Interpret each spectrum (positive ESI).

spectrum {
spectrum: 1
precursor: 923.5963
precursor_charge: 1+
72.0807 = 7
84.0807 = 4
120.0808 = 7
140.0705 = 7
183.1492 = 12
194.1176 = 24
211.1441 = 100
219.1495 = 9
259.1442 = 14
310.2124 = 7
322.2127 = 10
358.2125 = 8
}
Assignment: Small ions: 140.0705 C7H10NO2+, 120.0808 C8H10N+, 72.0807 C4H10N+. Formula: undetermined. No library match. Elutes at 869 s.

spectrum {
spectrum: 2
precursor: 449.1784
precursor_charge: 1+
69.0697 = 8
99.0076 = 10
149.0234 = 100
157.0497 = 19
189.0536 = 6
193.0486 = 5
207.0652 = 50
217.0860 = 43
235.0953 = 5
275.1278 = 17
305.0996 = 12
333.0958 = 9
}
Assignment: Likely formula C21H30O9 ([M+Na]+, ion C21H30NaO9+). Class: Benzene and substituted derivatives. Another ion of the same compound would help confirm this. Elutes at 870 s.
Fragment ions: 305.0996 C14H18NaO6+; 275.1278 C16H19O4+; 217.0860 C13H13O3+; 207.0652 C11H11O4+; 193.0486 C10H9O4+; 189.0536 C11H9O3+; 157.0497 C7H9O4+; 149.0234 C8H5O3+; 99.0076 C4H3O3+; 69.0697 C5H9+

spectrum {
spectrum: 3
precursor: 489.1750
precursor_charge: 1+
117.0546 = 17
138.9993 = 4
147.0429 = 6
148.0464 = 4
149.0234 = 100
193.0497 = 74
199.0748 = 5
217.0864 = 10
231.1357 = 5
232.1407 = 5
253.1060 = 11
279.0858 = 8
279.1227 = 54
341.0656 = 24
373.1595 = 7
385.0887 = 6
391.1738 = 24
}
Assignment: Best ion formula, uncertain: C25H29O10+. Elutes at 871 s.
Fragment ions: 391.1738 C21H27O7+ (loss of C4H2O3); 341.0656 C18H13O7+; 279.1227 C15H19O5+; 279.0858 C14H15O6+; 253.1060 C13H17O5+; 217.0864 C13H13O3+; 199.0748 C13H11O2+; 193.0497 C10H9O4+; 149.0234 C8H5O3+; 117.0546 C5H9O3+

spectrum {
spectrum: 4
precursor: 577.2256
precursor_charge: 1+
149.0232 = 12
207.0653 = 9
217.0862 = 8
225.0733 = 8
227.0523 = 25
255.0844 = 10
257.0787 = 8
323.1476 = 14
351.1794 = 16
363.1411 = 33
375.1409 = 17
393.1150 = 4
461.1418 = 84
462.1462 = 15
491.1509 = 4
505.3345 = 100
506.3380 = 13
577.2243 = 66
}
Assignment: Likely formula C27H38O12 ([M+Na]+, ion C27H38NaO12+). Elutes at 872 s.
Fragment ions: 577.2243 precursor; 491.1509 C22H28NaO11+ (loss of C5H10O); 461.1418 C21H26NaO10+; 393.1150 C17H22NaO9+; 375.1409 C18H24NaO7+; 363.1411 C17H24NaO7+; 351.1794 C19H27O6+; 323.1476 C17H23O6+; 257.0787 C13H14NaO4+; 255.0844 C10H16NaO6+; 227.0523 C8H12NaO6+; 225.0733 C9H14NaO5+; 217.0862 C13H13O3+; 207.0653 C11H11O4+; 149.0232 C8H5O3+

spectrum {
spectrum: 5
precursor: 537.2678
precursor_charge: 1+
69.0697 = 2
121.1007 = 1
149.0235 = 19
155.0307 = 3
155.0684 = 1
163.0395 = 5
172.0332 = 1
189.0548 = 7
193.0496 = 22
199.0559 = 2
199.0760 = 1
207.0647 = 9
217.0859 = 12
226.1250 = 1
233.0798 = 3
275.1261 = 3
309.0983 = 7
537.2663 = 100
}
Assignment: Best ion formula, uncertain: C26H42NaO10+. Elutes at 878 s.
Fragment ions: 537.2663 precursor; 275.1261 C14H20NaO4+; 233.0798 C13H13O4+; 217.0859 C13H13O3+; 207.0647 C11H11O4+; 199.0760 C13H11O2+; 193.0496 C10H9O4+; 189.0548 C11H9O3+; 163.0395 C9H7O3+; 155.0684 C6H12NaO3+; 155.0307 C5H8NaO4+; 149.0235 C8H5O3+; 121.1007 C9H13+; 69.0697 C5H9+

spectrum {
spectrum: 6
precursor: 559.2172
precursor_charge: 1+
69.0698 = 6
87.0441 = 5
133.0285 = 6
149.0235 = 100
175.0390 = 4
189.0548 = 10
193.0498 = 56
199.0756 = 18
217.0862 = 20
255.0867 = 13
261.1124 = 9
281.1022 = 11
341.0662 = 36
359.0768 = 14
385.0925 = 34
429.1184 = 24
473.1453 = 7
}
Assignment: Ranked ion formulas (unconfirmed): C29H35O11+ 0.89. If C29H35O11+: main product ions: 473.1453 C24H25O10+, 429.1184 C22H21O9+, 385.0925 C20H17O8+, 359.0768 C18H15O8+, 341.0662 C18H13O7+, 281.1022 C14H17O6+, 261.1124 C15H17O4+, 255.0867 C12H15O6+, 217.0862 C13H13O3+, 199.0756 C13H11O2+, 193.0498 C10H9O4+, 189.0548 C11H9O3+, 175.0390 C10H7O3+, 149.0235 C8H5O3+, 133.0285 C8H5O2+, 87.0441 C4H7O2+, 69.0698 C5H9+. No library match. Elutes at 879 s.

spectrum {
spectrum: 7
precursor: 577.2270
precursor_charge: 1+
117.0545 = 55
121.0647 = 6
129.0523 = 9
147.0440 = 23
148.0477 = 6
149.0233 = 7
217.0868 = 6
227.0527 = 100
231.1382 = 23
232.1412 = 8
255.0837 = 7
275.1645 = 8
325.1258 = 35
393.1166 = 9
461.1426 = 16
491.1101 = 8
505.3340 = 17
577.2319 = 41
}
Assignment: Likely formula C27H38O12 ([M+Na]+, ion C27H38NaO12+). A better scan would help confirm this. Elutes at 881 s.
Fragment ions: 577.2319 precursor; 461.1426 C21H26NaO10+; 325.1258 C14H22NaO7+; 275.1645 C17H23O3+; 255.0837 C10H16NaO6+; 231.1382 C15H19O2+; 227.0527 C8H12NaO6+; 149.0233 C8H5O3+; 147.0440 C9H7O2+; 129.0523 C4H10NaO3+; 121.0647 C8H9O+; 117.0545 C5H9O3+

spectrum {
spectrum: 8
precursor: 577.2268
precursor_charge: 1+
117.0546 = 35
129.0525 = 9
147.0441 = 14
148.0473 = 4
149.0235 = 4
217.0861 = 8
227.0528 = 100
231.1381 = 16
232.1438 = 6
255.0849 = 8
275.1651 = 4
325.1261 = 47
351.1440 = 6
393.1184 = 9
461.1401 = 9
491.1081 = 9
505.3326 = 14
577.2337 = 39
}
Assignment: Likely formula C27H38O12 ([M+Na]+, ion C27H38NaO12+). A better scan would help confirm this. Elutes at 882 s.
Fragment ions: 461.1401 C21H26NaO10+; 393.1184 C19H21O9+; 351.1440 C18H23O7+; 325.1261 C14H22NaO7+; 231.1381 C15H19O2+; 227.0528 C8H12NaO6+; 217.0861 C13H13O3+; 149.0235 C8H5O3+; 147.0441 C9H7O2+; 129.0525 C4H10NaO3+; 117.0546 C5H9O3+

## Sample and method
Source given for the study: environmental samples
Instrument: Q Exactive
Study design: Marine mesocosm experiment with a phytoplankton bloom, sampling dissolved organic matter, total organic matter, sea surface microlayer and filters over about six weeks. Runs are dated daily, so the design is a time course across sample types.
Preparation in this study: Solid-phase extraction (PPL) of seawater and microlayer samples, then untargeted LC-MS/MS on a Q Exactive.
Setting: seaspray mesocosm
Extract: solid-phase extraction (PPL)
Material: dissolved organic matter
Data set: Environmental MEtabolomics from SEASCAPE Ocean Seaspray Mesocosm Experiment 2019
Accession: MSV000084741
